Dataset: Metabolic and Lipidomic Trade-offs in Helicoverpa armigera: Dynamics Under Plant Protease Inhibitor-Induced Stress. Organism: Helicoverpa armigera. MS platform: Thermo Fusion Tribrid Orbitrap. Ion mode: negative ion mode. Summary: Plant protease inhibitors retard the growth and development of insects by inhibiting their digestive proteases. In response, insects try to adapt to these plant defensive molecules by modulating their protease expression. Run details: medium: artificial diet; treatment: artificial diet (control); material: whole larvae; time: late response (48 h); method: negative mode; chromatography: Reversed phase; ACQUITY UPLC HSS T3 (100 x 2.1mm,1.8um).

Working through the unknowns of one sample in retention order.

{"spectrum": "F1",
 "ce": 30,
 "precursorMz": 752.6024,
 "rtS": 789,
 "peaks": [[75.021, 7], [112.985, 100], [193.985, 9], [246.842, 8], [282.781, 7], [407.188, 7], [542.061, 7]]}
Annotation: Ion formula probably C42H83NNaO8-. This ion alone may not settle the call.
Fragment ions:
  112.985: C2H2NaO4-

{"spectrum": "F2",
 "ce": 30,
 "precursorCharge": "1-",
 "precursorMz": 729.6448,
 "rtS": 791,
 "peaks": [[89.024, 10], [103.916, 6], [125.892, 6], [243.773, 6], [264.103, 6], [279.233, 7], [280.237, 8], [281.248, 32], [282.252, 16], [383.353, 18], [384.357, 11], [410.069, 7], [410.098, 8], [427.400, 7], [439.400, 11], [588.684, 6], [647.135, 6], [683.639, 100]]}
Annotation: The ion is C43H86NO7-. The selected precursor is its M+1 isotope peak.

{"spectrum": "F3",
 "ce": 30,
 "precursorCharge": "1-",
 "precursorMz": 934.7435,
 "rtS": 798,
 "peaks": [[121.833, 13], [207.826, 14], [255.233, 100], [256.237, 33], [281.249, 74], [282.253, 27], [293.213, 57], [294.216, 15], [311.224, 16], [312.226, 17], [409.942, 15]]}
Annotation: Ion formula probably C56H101O10-.

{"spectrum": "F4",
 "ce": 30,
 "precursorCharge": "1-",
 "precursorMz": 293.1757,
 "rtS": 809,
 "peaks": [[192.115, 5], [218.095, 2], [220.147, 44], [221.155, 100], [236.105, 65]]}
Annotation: Formula candidates: C17H25O4- (97% of fragment height). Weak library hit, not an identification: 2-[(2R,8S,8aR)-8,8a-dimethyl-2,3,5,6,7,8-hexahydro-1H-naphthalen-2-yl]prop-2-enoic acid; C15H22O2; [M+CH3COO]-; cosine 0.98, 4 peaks.

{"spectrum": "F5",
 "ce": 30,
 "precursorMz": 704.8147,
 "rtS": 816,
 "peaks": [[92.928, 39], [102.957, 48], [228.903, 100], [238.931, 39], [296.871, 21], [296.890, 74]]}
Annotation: Reads as salt cluster ion (C9H9O18Cl2Na10-).

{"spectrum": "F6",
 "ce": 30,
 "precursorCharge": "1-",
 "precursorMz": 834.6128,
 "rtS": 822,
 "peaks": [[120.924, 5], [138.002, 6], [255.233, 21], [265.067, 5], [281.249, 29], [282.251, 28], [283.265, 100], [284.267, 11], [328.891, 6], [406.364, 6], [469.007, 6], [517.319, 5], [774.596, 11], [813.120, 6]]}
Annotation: Likely the lipid PC 36:1 (C44H86NO8P, [M+HCOO]-). The selected precursor is its M+2 isotope peak.

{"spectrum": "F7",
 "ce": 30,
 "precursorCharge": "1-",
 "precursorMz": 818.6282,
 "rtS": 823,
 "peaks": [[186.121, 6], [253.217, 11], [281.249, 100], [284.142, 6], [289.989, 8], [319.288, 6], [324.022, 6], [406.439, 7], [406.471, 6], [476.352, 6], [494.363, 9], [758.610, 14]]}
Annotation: A weak lead: PC O-36:1, C44H88NO7P, [M+HCOO]-.
Fragment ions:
  253.217: C16H29O2-
  281.249: C18H33O2-
  284.142: C14H23NO3P-
  406.439: C28H56N-
  476.352: C25H51NO5P-
  494.363: C25H53NO6P-
  758.610: C43H85NO7P- (loss of C2H4O2)

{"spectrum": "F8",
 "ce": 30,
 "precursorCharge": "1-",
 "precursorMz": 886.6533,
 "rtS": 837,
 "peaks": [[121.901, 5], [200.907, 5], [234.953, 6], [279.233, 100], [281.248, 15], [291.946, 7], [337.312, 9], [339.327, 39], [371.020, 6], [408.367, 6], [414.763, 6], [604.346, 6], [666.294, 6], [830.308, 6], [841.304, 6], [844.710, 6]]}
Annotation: C49H93NO10P-; most likely C48H92NO8P as [M+HCOO]-. No structure assigned. Class: Glycerophospholipids.
Fragment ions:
  279.233: C18H31O2-
  281.248: C18H33O2-
  337.312: C22H41O2-
  339.327: C22H43O2-
